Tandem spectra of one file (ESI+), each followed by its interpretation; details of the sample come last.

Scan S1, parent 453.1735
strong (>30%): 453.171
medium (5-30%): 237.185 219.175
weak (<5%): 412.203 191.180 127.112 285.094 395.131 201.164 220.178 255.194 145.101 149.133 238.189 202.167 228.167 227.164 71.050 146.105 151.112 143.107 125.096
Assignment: Ion C20H30NaO10+, likely [M+Na]+ of C20H30O10; structure open. This ion alone may not settle the call. It comes off at 4.1 min.
Assigned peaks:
71.050: C4H7O+
125.096: C8H13O+
127.112: C8H15O+
143.107: C8H15O2+
145.101: C11H13+
149.133: C11H17+
151.112: C10H15O+
191.180: C14H23+
201.164: C15H21+
219.175: C15H23O+
227.164: C13H23O3+
237.185: C15H25O2+
285.094: C11H18NaO7+
395.131: C17H24NaO9+ (loss of C3H6O)
453.171: C20H30NaO10+ (precursor)

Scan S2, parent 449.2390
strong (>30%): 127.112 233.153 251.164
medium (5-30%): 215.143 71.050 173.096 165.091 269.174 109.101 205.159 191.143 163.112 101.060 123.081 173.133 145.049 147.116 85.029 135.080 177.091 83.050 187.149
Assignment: Ion C21H37O10+, likely [M+H]+ of C21H36O10; structure open. It comes off at 4.2 min.
Candidates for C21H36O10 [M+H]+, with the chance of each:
Atractyloside A, CC(C)(OC1OC(CO)C(O)C(O)C1O)C1CCC(O)(CO)C2CC(=O)C(C)(O)C2C1 0.21
not listed 0.79
Assigned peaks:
71.050: C4H7O+
83.050: C5H7O+
85.029: C4H5O2+
101.060: C5H9O2+
109.101: C8H13+
123.081: C8H11O+
127.112: C8H15O+
135.080: C9H11O+
145.049: C6H9O4+
147.116: C11H15+
163.112: C11H15O+
165.091: C10H13O2+
173.096: C12H13O+
173.133: C13H17+
177.091: C11H13O2+
187.149: C14H19+
191.143: C13H19O+
205.159: C14H21O+
215.143: C15H19O+
233.153: C15H21O2+
251.164: C15H23O3+
269.174: C15H25O4+

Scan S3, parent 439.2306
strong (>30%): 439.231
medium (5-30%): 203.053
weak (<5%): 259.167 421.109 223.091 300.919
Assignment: Ion C21H36NaO8+, likely [M+Na]+ of C21H36O8; structure open. It comes off at 4.2 min.
Candidates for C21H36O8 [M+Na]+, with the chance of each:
C=CC(C)(O)CC=CC1(C)CCC(C(C)(C)OC2OC(CO)C(O)C(O)C2O)O1 0.28
CC(C)(OC1OC(CO)C(O)C(O)C1O)C1CCC23COC(C)(CCC2O)C3C1 0.07
C=C1CC(O)C(O)C2(C)CCC(C(C)(C)OC3OC(CO)C(O)C(O)C3O)CC12 0.06
not listed 0.59
Assigned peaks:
203.053: C6H12NaO6+
259.167: C15H24NaO2+
439.231: C21H36NaO8+ (precursor)

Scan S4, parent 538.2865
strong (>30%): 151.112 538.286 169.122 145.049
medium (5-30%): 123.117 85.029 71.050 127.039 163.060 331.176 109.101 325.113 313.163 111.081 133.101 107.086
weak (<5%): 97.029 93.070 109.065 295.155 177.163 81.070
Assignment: Ion C24H44NO12+, likely [M+NH4]+ of C24H40O12; structure open. It comes off at 4.3 min.
Assigned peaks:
71.050: C4H7O+
85.029: C4H5O2+
93.070: C7H9+
97.029: C5H5O2+
107.086: C8H11+
109.065: C7H9O+
109.101: C8H13+
111.081: C7H11O+
123.117: C9H15+
127.039: C6H7O3+
133.101: C10H13+
145.049: C6H9O4+
151.112: C10H15O+
163.060: C6H11O5+
169.122: C10H17O2+
313.163: C16H25O6+
325.113: C12H21O10+
331.176: C16H27O7+
538.286: C24H44NO12+ (precursor)

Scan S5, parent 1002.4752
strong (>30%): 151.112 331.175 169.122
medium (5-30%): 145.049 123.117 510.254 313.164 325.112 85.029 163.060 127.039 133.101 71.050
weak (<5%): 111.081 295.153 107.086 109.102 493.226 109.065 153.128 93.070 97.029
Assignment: Ion C44H76NO24+, likely [M+NH4]+ of C44H72O24; structure open. It comes off at 4.3 min.
Candidates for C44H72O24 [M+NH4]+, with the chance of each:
CC1(C(=O)OC2OC(CO)C(O)C(O)C2O)CCCC2(C)C3CCC4(OC5OC(CO)C(O)C(OC6OC(CO)C(O)C(O)C6O)C5OC5OC(CO)C(O)C(O)C5O)CC3(CCC12)CC4(C)O 0.10
not listed 0.90
Assigned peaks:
71.050: C4H7O+
85.029: C4H5O2+
107.086: C8H11+
111.081: C7H11O+
123.117: C9H15+
127.039: C6H7O3+
133.101: C10H13+
145.049: C6H9O4+
151.112: C10H15O+
163.060: C6H11O5+
169.122: C10H17O2+
295.153: C16H23O5+
313.164: C16H25O6+
325.112: C12H21O10+
331.175: C16H27O7+
510.254: C22H40NO12+

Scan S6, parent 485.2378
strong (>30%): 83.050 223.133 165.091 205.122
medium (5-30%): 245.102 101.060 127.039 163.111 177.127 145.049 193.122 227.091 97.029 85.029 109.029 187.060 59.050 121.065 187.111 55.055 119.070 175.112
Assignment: Best ion formula, uncertain: C24H37O10+. This scan alone may not settle the call. It comes off at 4.4 min.
Assigned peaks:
55.055: C4H7+
59.050: C3H7O+
83.050: C5H7O+
85.029: C4H5O2+
97.029: C5H5O2+
101.060: C5H9O2+
109.029: C6H5O2+
119.070: C5H11O3+
121.065: C8H9O+
127.039: C6H7O3+
145.049: C6H9O4+
163.111: C11H15O+
165.091: C10H13O2+
175.112: C12H15O+
177.127: C12H17O+
187.060: C8H11O5+
187.111: C13H15O+
193.122: C12H17O2+
205.122: C13H17O2+
223.133: C13H19O3+
227.091: C11H15O5+
245.102: C11H17O6+

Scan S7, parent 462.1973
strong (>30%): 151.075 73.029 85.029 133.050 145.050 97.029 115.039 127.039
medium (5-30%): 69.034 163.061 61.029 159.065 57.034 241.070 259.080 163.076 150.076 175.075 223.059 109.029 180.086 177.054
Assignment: Tentatively C=CCc1ccc(O)c(OC2OC(COC3OCC(O)C(O)C3O)C(O)C(O)C2O)c1 or a related isomer (C20H28O11, [M+NH4]+). Likely class: Organooxygen compounds. It comes off at 4.4 min.
Candidates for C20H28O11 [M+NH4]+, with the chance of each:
Forsythenside L, C=CCc1ccc(OC2OC(COC3OCC(O)C(O)C3O)C(O)C(O)C2O)c(O)c1 0.11
C=CCc1ccc(O)c(OC2OC(COC3OCC(O)C(O)C3O)C(O)C(O)C2O)c1 0.11
not listed 0.78
Assigned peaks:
57.034: C3H5O+
61.029: C2H5O2+
69.034: C4H5O+
73.029: C3H5O2+
85.029: C4H5O2+
97.029: C5H5O2+
109.029: C6H5O2+
115.039: C5H7O3+
127.039: C6H7O3+
133.050: C5H9O4+
145.050: C6H9O4+
150.076: C5H12NO4+
151.075: C9H11O2+
159.065: C7H11O4+
163.061: C6H11O5+
163.076: C10H11O2+
175.075: C11H11O2+
177.054: C10H9O3+
180.086: C6H14NO5+
223.059: C11H11O5+
241.070: C11H13O6+

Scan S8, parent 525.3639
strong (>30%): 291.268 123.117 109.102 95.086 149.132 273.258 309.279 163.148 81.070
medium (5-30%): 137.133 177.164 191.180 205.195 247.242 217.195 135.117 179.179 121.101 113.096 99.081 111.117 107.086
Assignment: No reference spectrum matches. Candidate ion formulas, none certain: C27H49N4O6+ (100% of fragment height). Small ions: 163.148 C12H19+, 149.132 C11H17+, 137.133 C10H17+, 135.117 C10H15+, 123.117 C9H15+, 121.101 C9H13+, 113.096 C7H13O+, 111.117 C8H15+, 109.102 C8H13+, 107.086 C8H11+, 99.081 C6H11O+, 95.086 C7H11+, 81.070 C6H9+. It comes off at 4.5 min.

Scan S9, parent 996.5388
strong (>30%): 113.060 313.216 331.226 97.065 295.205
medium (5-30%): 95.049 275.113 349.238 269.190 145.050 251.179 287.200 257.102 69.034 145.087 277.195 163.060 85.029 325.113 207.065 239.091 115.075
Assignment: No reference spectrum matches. No confident formula. Small ions: 145.087 C7H13O3+, 113.060 C6H9O2+, 97.065 C6H9O+, 95.049 C6H7O+, 85.029 C4H5O2+, 69.034 C4H5O+. It comes off at 4.8 min.

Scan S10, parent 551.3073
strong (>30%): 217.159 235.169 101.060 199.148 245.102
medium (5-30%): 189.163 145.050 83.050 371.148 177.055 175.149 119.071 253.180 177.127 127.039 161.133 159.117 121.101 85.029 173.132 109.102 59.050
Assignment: Best ion formula, uncertain: C26H47O12+. This ion alone may not settle the call. It comes off at 4.8 min.
Assigned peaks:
59.050: C3H7O+
83.050: C5H7O+
85.029: C4H5O2+
101.060: C5H9O2+
109.102: C8H13+
119.071: C5H11O3+
121.101: C9H13+
127.039: C6H7O3+
145.050: C6H9O4+
159.117: C12H15+
161.133: C12H17+
173.132: C13H17+
175.149: C13H19+
177.055: C10H9O3+
177.127: C12H17O+
189.163: C14H21+
199.148: C15H19+
217.159: C15H21O+
235.169: C15H23O2+
245.102: C11H17O6+
253.180: C15H25O3+

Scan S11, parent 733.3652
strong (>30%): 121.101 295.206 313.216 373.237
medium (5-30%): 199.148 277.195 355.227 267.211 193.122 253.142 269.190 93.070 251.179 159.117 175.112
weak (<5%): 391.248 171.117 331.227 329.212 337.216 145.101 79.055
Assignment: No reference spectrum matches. Candidate ion formulas, none certain: C35H57O16+ (100% of fragment height). Top candidate: [M+H]+ of C35H56O16. Under C35H57O16+: fragment formulas: 391.248 C23H35O5+, 373.237 C23H33O4+, 355.227 C23H31O3+, 313.216 C21H29O2+, 295.206 C21H27O+, 277.195 C21H25+, 269.190 C19H25O+, 267.211 C20H27+, 253.142 C14H21O4+, 251.179 C19H23+, 199.148 C15H19+, 193.122 C12H17O2+, 175.112 C12H15O+, 159.117 C12H15+, 121.101 C9H13+, 93.070 C7H9+. It comes off at 4.9 min.

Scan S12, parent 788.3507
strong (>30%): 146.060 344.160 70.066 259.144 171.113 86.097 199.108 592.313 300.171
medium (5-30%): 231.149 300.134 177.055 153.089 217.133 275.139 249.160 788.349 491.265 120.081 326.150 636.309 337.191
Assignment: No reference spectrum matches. No confident formula. Small ions: 120.081 C8H10N+, 86.097 C5H12N+, 70.066 C4H8N+. Possible markers: 86.097 (leucine or isoleucine immonium), 70.066 (proline immonium). It comes off at 4.9 min.

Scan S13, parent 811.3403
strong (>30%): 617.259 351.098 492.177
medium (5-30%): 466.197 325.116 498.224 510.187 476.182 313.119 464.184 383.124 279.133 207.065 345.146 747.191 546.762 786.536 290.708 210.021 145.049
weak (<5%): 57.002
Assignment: Best ion formula, uncertain: C35H56NO20+. What was isolated is the M+1 isotope of that ion. It comes off at 4.9 min.

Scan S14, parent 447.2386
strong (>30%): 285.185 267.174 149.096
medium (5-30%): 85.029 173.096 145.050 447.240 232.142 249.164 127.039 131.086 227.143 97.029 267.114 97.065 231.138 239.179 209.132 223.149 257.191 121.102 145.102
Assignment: Ion C25H35O7+, likely [M+H]+ of C25H34O7; structure open. It comes off at 4.9 min.
Assigned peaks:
85.029: C4H5O2+
97.029: C5H5O2+
97.065: C6H9O+
121.102: C9H13+
127.039: C6H7O3+
131.086: C10H11+
145.050: C6H9O4+
145.102: C11H13+
149.096: C10H13O+
173.096: C12H13O+
209.132: C16H17+
223.149: C17H19+
227.143: C16H19O+
231.138: C15H19O2+
239.179: C18H23+
249.164: C19H21+
257.191: C18H25O+
267.174: C19H23O+
285.185: C19H25O2+
447.240: C25H35O7+ (precursor)

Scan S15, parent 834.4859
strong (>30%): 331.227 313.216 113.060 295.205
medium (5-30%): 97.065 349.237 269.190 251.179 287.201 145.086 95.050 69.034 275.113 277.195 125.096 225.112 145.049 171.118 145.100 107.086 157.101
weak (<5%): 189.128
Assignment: Best ion formula, uncertain: C41H72NO16+. It comes off at 5.1 min.
Candidates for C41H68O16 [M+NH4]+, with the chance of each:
COC1CC(OC2C(O)CC(OC3CCC4(C)C(=CCC5(O)C4C(O)C(O)C4(C)C(C(C)O)CCC54O)C3)OC2C)OC(C)C1OC1OC(C)C(O)C(OC)C1O 0.15
not listed 0.85
Assigned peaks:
69.034: C4H5O+
95.050: C6H7O+
97.065: C6H9O+
107.086: C8H11+
113.060: C6H9O2+
125.096: C8H13O+
145.049: C6H9O4+
145.086: C7H13O3+
145.100: C11H13+
157.101: C12H13+
171.118: C13H15+
225.112: C12H17O4+
251.179: C19H23+
269.190: C19H25O+
275.113: C12H19O7+
277.195: C21H25+
287.201: C19H27O2+
295.205: C21H27O+
313.216: C21H29O2+
331.227: C21H31O3+
349.237: C21H33O4+

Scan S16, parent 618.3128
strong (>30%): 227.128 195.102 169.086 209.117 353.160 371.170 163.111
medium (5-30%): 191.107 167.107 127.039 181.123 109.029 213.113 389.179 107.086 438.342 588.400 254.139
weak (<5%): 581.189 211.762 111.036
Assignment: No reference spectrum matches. Candidate ion formulas, none certain: C29H48NO13+ (90% of fragment height). Top candidate: [M+NH4]+ of C29H44O13. Under C29H48NO13+: assigned ions: 389.179 C18H29O9+, 371.170 C18H27O8+, 353.160 C18H25O7+, 254.139 C13H20NO4+, 227.128 C12H19O4+, 213.113 C11H17O4+, 209.117 C12H17O3+, 195.102 C11H15O3+, 191.107 C12H15O2+, 181.123 C11H17O2+, 169.086 C9H13O3+, 167.107 C10H15O2+, 163.111 C11H15O+, 127.039 C6H7O3+, 109.029 C6H5O2+, 107.086 C8H11+. It comes off at 5.2 min.

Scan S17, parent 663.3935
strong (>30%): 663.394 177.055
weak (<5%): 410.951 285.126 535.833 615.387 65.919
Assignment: Best ion formula, uncertain: C37H57O10+. What was isolated is the M+2 isotope of that ion. It comes off at 5.4 min.

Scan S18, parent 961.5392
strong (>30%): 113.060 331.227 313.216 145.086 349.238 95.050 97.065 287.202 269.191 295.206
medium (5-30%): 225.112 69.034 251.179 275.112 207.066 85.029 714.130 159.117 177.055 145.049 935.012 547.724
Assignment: Best ion formula, uncertain: C48H81O19+. It comes off at 5.5 min.
Candidates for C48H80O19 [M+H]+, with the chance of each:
COC1CC(OC2CCC3(C)C(=CCC4C3CC(O)C3(C)C(C(C)O)CCC43O)C2)OC(C)C1OC1CC(OC)C(OC2OC(C)C(OC3OC(CO)C(O)C(O)C3O)C(OC)C2O)C(C)O1 0.20
not listed 0.80
Assigned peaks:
69.034: C4H5O+
85.029: C4H5O2+
95.050: C6H7O+
97.065: C6H9O+
113.060: C6H9O2+
145.049: C6H9O4+
145.086: C7H13O3+
159.117: C12H15+
177.055: C10H9O3+
207.066: C11H11O4+
225.112: C12H17O4+
251.179: C19H23+
269.191: C19H25O+
275.112: C12H19O7+
287.202: C19H27O2+
295.206: C21H27O+
313.216: C21H29O2+
331.227: C21H31O3+
349.238: C21H33O4+

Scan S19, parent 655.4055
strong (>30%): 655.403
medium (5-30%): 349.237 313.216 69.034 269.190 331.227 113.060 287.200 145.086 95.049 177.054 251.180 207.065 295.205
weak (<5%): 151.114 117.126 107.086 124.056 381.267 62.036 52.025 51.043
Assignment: Best ion formula, uncertain: C35H59O11+. It comes off at 5.5 min.
Candidates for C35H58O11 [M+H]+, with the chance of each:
CC1OC(OC2C(O)CC(OC3CCC4(C)C(CCC5C4CC(O)C4(C)C(C(=CCO)CO)CCC54O)C3)OC2C)CC(O)C1O 0.14
not listed 0.86
Assigned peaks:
69.034: C4H5O+
95.049: C6H7O+
107.086: C8H11+
113.060: C6H9O2+
145.086: C7H13O3+
177.054: C10H9O3+
207.065: C11H11O4+
251.180: C19H23+
269.190: C19H25O+
287.200: C19H27O2+
295.205: C21H27O+
313.216: C21H29O2+
331.227: C21H31O3+
349.237: C21H33O4+
655.403: C35H59O11+ (precursor)

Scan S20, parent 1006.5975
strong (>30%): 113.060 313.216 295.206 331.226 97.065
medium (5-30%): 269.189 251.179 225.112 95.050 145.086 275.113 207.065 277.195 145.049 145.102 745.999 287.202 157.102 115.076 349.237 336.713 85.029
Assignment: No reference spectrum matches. No confident formula. Small ions: 157.102 C12H13+, 145.102 C11H13+, 115.076 C6H11O2+, 113.060 C6H9O2+, 97.065 C6H9O+, 95.050 C6H7O+, 85.029 C4H5O2+. It comes off at 5.5 min.

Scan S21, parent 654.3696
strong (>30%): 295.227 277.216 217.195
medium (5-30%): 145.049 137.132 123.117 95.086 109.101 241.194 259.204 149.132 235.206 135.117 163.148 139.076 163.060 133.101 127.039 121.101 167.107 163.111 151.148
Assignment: Best ion formula, uncertain: C30H56NO14+. It comes off at 5.6 min.
Candidates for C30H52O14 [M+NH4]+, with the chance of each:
C=C(C)CC(CCCCCC)C(CC(=O)OCC1OC(O)C(O)C(O)C1O)CC(C)C(=O)OC1(CO)OC(CO)C(O)C1O 0.20
not listed 0.80
Assigned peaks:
95.086: C7H11+
109.101: C8H13+
121.101: C9H13+
123.117: C9H15+
127.039: C6H7O3+
133.101: C10H13+
135.117: C10H15+
137.132: C10H17+
139.076: C8H11O2+
145.049: C6H9O4+
149.132: C11H17+
151.148: C11H19+
163.060: C6H11O5+
163.148: C12H19+
167.107: C10H15O2+
217.195: C16H25+
235.206: C16H27O+
241.194: C18H25+
277.216: C18H29O2+
295.227: C18H31O3+

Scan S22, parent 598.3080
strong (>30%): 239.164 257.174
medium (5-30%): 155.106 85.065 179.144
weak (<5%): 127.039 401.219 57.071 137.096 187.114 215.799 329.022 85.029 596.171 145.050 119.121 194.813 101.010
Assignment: Best ion formula, uncertain: C26H48NO14+. This ion alone may not settle the call. It comes off at 5.7 min.
Assigned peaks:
85.065: C5H9O+
127.039: C6H7O3+
155.106: C9H15O2+
179.144: C12H19O+
239.164: C14H23O3+
257.174: C14H25O4+
401.219: C20H33O8+

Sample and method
Source: Dischidia
Instrument: Orbitrap Fusion
Study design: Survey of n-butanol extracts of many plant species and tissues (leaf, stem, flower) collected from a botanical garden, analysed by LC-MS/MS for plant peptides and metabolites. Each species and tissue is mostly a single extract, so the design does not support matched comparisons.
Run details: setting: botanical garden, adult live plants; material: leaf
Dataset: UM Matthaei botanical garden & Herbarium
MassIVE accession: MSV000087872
